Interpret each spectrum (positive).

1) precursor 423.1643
257.1172|14 = C16H17O3+ / 267.1033|12 / 285.1127|14 = C17H17O4+ / 299.1291|14 = C18H19O4+ / 327.1237|14 = C19H19O5+ / 331.1564|11 / 345.1339|15 = C19H21O6+ / 359.1528|22
405.1491|15 / 423.1640|100 = C21H27O9+ (precursor)
Call: C21H27O9+; most likely C21H26O9 as [M+H]+. No structure assigned. Likely class: Prenol lipids. RT = 6.3 min

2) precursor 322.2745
101.0599|87 = C5H9O2+ / 116.0707|14 = C5H10NO2+ / 118.0864|61 = C5H12NO2+ / 130.0865|48 = C6H12NO2+ / 184.1336|57 = C10H18NO2+ / 186.1491|46 = C10H20NO2+ / 198.1494|21 = C11H20NO2+ / 252.1962|43 = C15H26NO2+
254.2119|95 = C15H28NO2+ / 322.2746|100 = C20H36NO2+ (precursor)
Call: C20H36NO2+; most likely C20H35NO2 as [M+H]+. No structure assigned. RT = 8.0 min

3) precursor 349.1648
183.1173|21 = C14H15+ / 225.1280|20 = C16H17O+ / 229.1227|22 = C15H17O2+ / 243.1389|24 = C16H19O2+ / 271.1334|26 = C17H19O3+ / 271.1696|21 = C18H23O2+ / 289.1443|20 = C17H21O4+ / 331.1540|24 = C19H23O5+
331.1912|26 / 349.1639|100 = C19H25O6+ (precursor)
Call: The ion is C19H25O6+. RT = 8.0 min

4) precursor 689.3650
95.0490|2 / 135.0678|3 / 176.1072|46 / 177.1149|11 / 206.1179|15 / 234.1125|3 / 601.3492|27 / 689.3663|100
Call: Formula candidates: C36H53N2O11+ 0.21. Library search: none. RT = 6.4 min

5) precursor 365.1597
227.1072|19 = C15H15O2+ / 241.1232|19 = C16H17O2+ / 259.1337|19 = C16H19O3+ / 287.1285|32 = C17H19O4+ / 287.1643|18 = C18H23O3+ / 315.1231|20 = C18H19O5+ / 319.1547|19 = C18H23O5+ / 347.1491|25 = C19H23O6+
347.1865|23 / 365.1581|100 = C19H25O7+ (precursor)
Call: C19H25O7+; most likely C19H24O7 as [M+H]+. No structure assigned. RT = 7.4 min

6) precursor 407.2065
199.1117|58 = C14H15O+ / 241.1228|60 = C16H17O2+ / 269.1175|64 / 283.1327|76 / 311.1643|63 = C20H23O3+ / 315.1598|60 = C19H23O4+ / 329.1385|84 = C19H21O5+ / 375.1423|82
389.1526|72 / 407.2081|100 = C22H31O7+ (precursor)
Call: C22H31O7+; most likely C22H30O7 as [M+H]+. No structure assigned. RT = 7.3 min

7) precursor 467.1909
81.0338|23 = C5H5O+ / 83.0494|14 = C5H7O+ / 109.0648|16 = C7H9O+ / 141.0550|18 = C7H9O3+ / 161.0961|14 = C11H13O+ / 311.1281|14 / 371.1469|19 / 389.1584|16
449.1828|14 = C23H29O9+ / 467.1916|100 = C23H31O10+ (precursor)
Call: Ion formula probably C23H31O10+. RT = 6.7 min

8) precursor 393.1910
255.1384|47 = C17H19O2+ / 269.1190|33 / 269.1541|35 = C18H21O2+ / 297.1490|39 = C19H21O3+ / 301.1438|33 = C18H21O4+ / 315.1234|31 = C18H19O5+ / 315.1595|50 = C19H23O4+ / 343.1548|33 = C20H23O5+
375.1827|45 / 393.1921|100 = C21H29O7+ (precursor)
Call: C21H29O7+; most likely C21H28O7 as [M+H]+. No structure assigned. RT = 7.2 min

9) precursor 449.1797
93.0700|7 = C7H9+ / 107.0860|8 = C8H11+ / 109.0651|8 = C7H9O+ / 157.1012|8 = C12H13+ / 311.1290|7 = C19H19O4+ / 371.1495|9 = C21H23O6+ / 417.1496|8 / 431.1591|9
431.2197|8 / 449.1806|100 = C23H29O9+ (precursor)
Call: Ion formula probably C23H29O9+. A better scan would help confirm this. RT = 6.8 min

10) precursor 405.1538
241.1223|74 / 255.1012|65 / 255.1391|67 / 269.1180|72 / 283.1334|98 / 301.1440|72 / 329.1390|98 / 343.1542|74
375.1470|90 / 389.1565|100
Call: Likely calcium adduct ion: CaC15H29N2O8+. RT = 6.7 min

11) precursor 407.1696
227.1071|10 = C15H15O2+ / 241.1228|12 = C16H17O2+ / 269.1177|11 = C17H17O3+ / 269.1535|10 = C18H21O2+ / 283.1335|14 = C18H19O3+ / 301.1445|12 = C18H21O4+ / 329.1384|11 = C19H21O5+ / 375.1428|14
389.1542|11 / 407.1685|100 = C21H27O8+ (precursor)
Call: C21H27O8+; most likely C21H26O8 as [M+H]+. No structure assigned. RT = 7.1 min

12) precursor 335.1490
215.1069|19 = C14H15O2+ / 229.1225|24 = C15H17O2+ / 257.1177|25 = C16H17O3+ / 271.1694|22 / 275.1283|21 = C16H19O4+ / 289.1437|21 = C17H21O4+ / 289.1799|18 / 317.1385|20 = C18H21O5+
317.1753|28 / 335.1480|100 = C18H23O6+ (precursor)
Call: The ion is C18H23O6+. RT = 7.1 min

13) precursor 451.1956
95.0493|73 = C6H7O+ / 119.0858|79 = C9H11+ / 313.1434|72 = C19H21O4+ / 327.1598|76 = C20H23O4+ / 341.1385|91 = C20H21O5+ / 355.1570|89 / 373.1703|75 / 415.3046|97
419.1335|79 / 433.1938|100
Call: C23H31O9+; most likely C23H30O9 as [M+H]+. No structure assigned. A better scan would help confirm this. RT = 6.4 min

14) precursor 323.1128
149.0598|10 = C9H9O2+ / 189.0548|9 = C11H9O3+ / 217.0499|27 = C12H9O4+ / 235.0605|46 = C12H11O5+ / 249.0756|9 = C13H13O5+ / 259.0605|37 = C14H11O5+ / 277.0712|100 = C14H13O6+ / 291.0867|26 = C15H15O6+
309.0973|27 = C15H17O7+ / 323.1109|15 = C16H19O7+ (precursor)
Call: C16H19O7+; most likely C16H18O7 as [M+H]+. No structure assigned. RT = 6.4 min

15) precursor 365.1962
227.1076|60 / 241.1231|65 / 259.1340|57 = C16H19O3+ / 269.1181|61 = C17H17O3+ / 287.1288|100 = C17H19O4+ / 315.1236|58 / 319.1548|59 = C18H23O5+ / 347.1497|71
347.1862|64 = C20H27O5+ / 365.1969|88 = C20H29O6+ (precursor)
Call: C20H29O6+; most likely C20H28O6 as [M+H]+. No structure assigned. RT = 7.4 min

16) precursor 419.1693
119.0856|7 = C9H11+ / 159.1169|7 = C12H15+ / 211.1130|7 = C15H15O+ / 253.1230|7 = C17H17O2+ / 327.1601|8 = C20H23O4+ / 341.1750|11 = C21H25O4+ / 387.1406|11 / 401.1507|10
401.2027|11 / 419.1684|100 = C22H27O8+ (precursor)
Call: Ion formula probably C22H27O8+. A better scan would help confirm this. RT = 7.3 min

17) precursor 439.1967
107.0859|86 = C8H11+ / 109.0649|99 = C7H9O+ / 199.1116|84 = C14H15O+ / 227.1081|87 / 241.1235|100 = C16H17O2+ / 255.1377|87 = C17H19O2+ / 269.1177|94 / 329.1387|84 = C19H21O5+
343.1551|98 = C20H23O5+ / 407.1733|96
Call: Ion formula probably C22H31O9+. RT = 7.6 min

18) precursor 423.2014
271.1317|64 / 285.1109|79 / 299.1264|60 / 299.1628|59 / 327.1207|70 / 327.1581|80 / 345.1311|89 / 345.1691|61 = C20H25O5+
391.1332|61 / 423.1992|100 = C22H31O8+ (precursor)
Call: C22H31O8+; most likely C22H30O8 as [M+H]+. No structure assigned. A better scan would help confirm this. RT = 6.8 min

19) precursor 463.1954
93.0700|10 = C7H9+ / 107.0857|10 = C8H11+ / 109.0650|14 = C7H9O+ / 159.0807|9 = C11H11O+ / 173.0966|9 = C12H13O+ / 199.1123|9 = C14H15O+ / 385.1635|10 / 431.1745|11
445.1831|15 / 463.1976|100 = C24H31O9+ (precursor)
Call: The ion is C24H31O9+. A better scan would help confirm this. RT = 7.2 min

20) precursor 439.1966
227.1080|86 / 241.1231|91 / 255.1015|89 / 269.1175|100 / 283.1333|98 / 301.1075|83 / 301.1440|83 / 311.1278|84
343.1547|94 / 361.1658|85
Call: Likely calcium adduct ion: CaC18H38NO6Cl+. RT = 6.6 min

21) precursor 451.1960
95.0492|76 = C6H7O+ / 109.0648|90 = C7H9O+ / 147.0806|74 = C10H11O+ / 267.1385|85 = C18H19O2+ / 295.1335|81 / 313.1440|88 = C19H21O4+ / 355.1531|85 / 373.1653|100 = C21H25O6+
419.1775|84 / 433.1830|78
Call: C23H31O9+; most likely C23H30O9 as [M+H]+. No structure assigned. RT = 7.1 min

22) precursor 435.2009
107.0857|71 = C8H11+ / 109.0651|69 = C7H9O+ / 135.0805|71 = C9H11O+ / 241.1224|80 = C16H17O2+ / 269.1181|69 = C17H17O3+ / 297.1491|84 = C19H21O3+ / 311.1645|74 = C20H23O3+ / 339.1596|100 = C21H23O4+
357.1703|97 = C21H25O5+ / 403.1317|74
Call: C23H31O8+; most likely C23H30O8 as [M+H]+. No structure assigned. A better scan would help confirm this. RT = 6.9 min

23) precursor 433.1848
95.0490|9 = C6H7O+ / 109.0648|9 = C7H9O+ / 131.0858|8 = C10H11+ / 157.1013|8 = C12H13+ / 267.1386|8 = C18H19O2+ / 309.1487|8 = C20H21O3+ / 355.1539|9 = C21H23O5+ / 401.1601|9 = C22H25O7+
415.1697|12 / 433.1844|100 = C23H29O8+ (precursor)
Call: C23H29O8+; most likely C23H28O8 as [M+H]+. No structure assigned. A better scan would help confirm this. RT = 7.2 min

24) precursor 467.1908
93.0701|14 = C7H9+ / 95.0493|18 = C6H7O+ / 109.0652|16 = C7H9O+ / 241.1236|13 = C16H17O2+ / 311.1290|13 / 329.1396|14 = C19H21O5+ / 371.1486|13 = C21H23O6+ / 389.1602|16 = C21H25O7+
435.1607|15 / 467.1905|100 = C23H31O10+ (precursor)
Call: Ion formula probably C23H31O10+. A better scan would help confirm this. RT = 7.1 min

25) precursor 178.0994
81.0701|4 = C6H9+ / 83.0857|45 = C6H11+ / 86.0602|10 = C4H8NO+ / 97.1013|64 = C7H13+ / 100.0758|7 = C5H10NO+ / 100.1122|10 = C6H14N+ / 107.0856|10 / 125.0963|31
142.1228|9 = C8H16NO+ / 178.0995|100 = C8H17ClNO+ (precursor)
Call: [M+H]+ of C8H16ClNO; best candidate, uncertain: 8-chlorooctanamide, NC(=O)CCCCCCCCl. Likely class: Fatty Acyls. RT = 6.7 min.
Structure candidates for C8H16ClNO [M+H]+, most likely first: 8-chlorooctanamide, NC(=O)CCCCCCCCl: 0.64; none of these: 0.36

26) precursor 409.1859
173.0961|17 = C12H13O+ / 257.1175|18 = C16H17O3+ / 271.1334|21 = C17H19O3+ / 285.1488|21 = C18H21O3+ / 299.1286|17 = C18H19O4+ / 331.1546|20 = C19H23O5+ / 359.1499|17 = C20H23O6+ / 377.1575|22
391.1723|23 / 409.1852|100 = C21H29O8+ (precursor)
Call: C21H29O8+; most likely C21H28O8 as [M+H]+. No structure assigned. RT = 8.0 min

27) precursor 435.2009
93.0700|11 = C7H9+ / 107.0855|14 = C8H11+ / 133.1013|12 = C10H13+ / 135.0808|13 = C9H11O+ / 297.1489|13 = C19H21O3+ / 325.1436|12 = C20H21O4+ / 357.1711|14 = C21H25O5+ / 385.1621|12
417.1861|16 / 435.2020|100 = C23H31O8+ (precursor)
Call: C23H31O8+; most likely C23H30O8 as [M+H]+. No structure assigned. RT = 8.0 min

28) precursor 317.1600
97.0650|23 = C6H9O+ / 123.0442|13 = C7H7O2+ / 141.0548|100 = C7H9O3+ / 159.0656|35 = C7H11O4+ / 187.0604|79 = C8H11O5+ / 197.1175|18 = C11H17O3+ / 239.1253|12 / 243.1227|94 = C12H19O5+
257.1368|24 / 285.1332|13 = C14H21O6+
Call: C15H25O7+; most likely C15H24O7 as [M+H]+. No structure assigned. RT = 7.7 min

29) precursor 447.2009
95.0493|81 = C6H7O+ / 107.0859|68 = C8H11+ / 119.0857|66 = C9H11+ / 123.0808|66 = C8H11O+ / 133.1012|81 = C10H13+ / 157.1018|68 = C12H13+ / 171.1169|76 = C13H15+ / 211.1123|67 = C15H15O+
415.1809|96 / 429.1864|100
Call: Ion formula probably C24H31O8+. RT = 7.7 min

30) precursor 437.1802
107.0857|10 = C8H11+ / 211.1126|9 = C15H15O+ / 253.1235|9 = C17H17O2+ / 271.1335|10 = C17H19O3+ / 299.1285|12 = C18H19O4+ / 313.1436|9 = C19H21O4+ / 341.1758|9 = C21H25O4+ / 359.1488|14 = C20H23O6+
405.1501|11 / 437.1792|100 = C22H29O9+ (precursor)
Call: C22H29O9+; most likely C22H28O9 as [M+H]+. No structure assigned. RT = 7.3 min

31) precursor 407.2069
107.0857|38 = C8H11+ / 157.1014|35 = C12H13+ / 173.0961|38 = C12H13O+ / 241.1236|41 = C16H17O2+ / 255.1390|36 = C17H19O2+ / 269.1210|38 / 269.1515|39 / 311.1650|40 = C20H23O3+
329.1390|50 = C19H21O5+ / 407.2085|100 = C22H31O7+ (precursor)
Call: C22H31O7+; most likely C22H30O7 as [M+H]+. No structure assigned. Likely class: Prenol lipids. A better scan would help confirm this. RT = 7.8 min

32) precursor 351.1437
213.0915|20 = C14H13O2+ / 217.1222|17 = C14H17O2+ / 245.1176|22 = C15H17O3+ / 273.1132|23 = C16H17O4+ / 273.1487|18 = C17H21O3+ / 287.1643|17 / 291.1241|20 = C16H19O5+ / 333.1330|21 = C18H21O6+
333.1705|25 / 351.1432|100 = C18H23O7+ (precursor)
Call: C18H23O7+; most likely C18H22O7 as [M+H]+. No structure assigned. RT = 6.2 min

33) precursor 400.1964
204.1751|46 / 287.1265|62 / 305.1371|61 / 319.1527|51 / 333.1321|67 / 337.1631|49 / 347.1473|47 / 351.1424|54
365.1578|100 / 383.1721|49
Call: Ion formula probably C19H30NO8+. This ion alone may not settle the call. RT = 6.5 min

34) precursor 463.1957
93.0704|9 = C7H9+ / 105.0701|9 = C8H9+ / 107.0857|11 = C8H11+ / 109.0649|10 = C7H9O+ / 121.1019|9 = C9H13+ / 133.1019|9 = C10H13+ / 135.0810|10 = C9H11O+ / 173.0965|10 = C12H13O+
431.1693|9 = C23H27O8+ / 463.1985|100 = C24H31O9+ (precursor)
Call: Ion formula probably C24H31O9+. A better scan would help confirm this. RT = 7.6 min

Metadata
Source given for the study: environmental samples
MS platform: Q Exactive
Preparation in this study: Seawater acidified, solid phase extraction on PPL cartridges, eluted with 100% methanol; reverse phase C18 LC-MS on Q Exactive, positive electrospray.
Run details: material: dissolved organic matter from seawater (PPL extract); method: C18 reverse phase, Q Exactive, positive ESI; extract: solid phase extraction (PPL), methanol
Dataset: Lab ETNP 2017 and 2018
Accession: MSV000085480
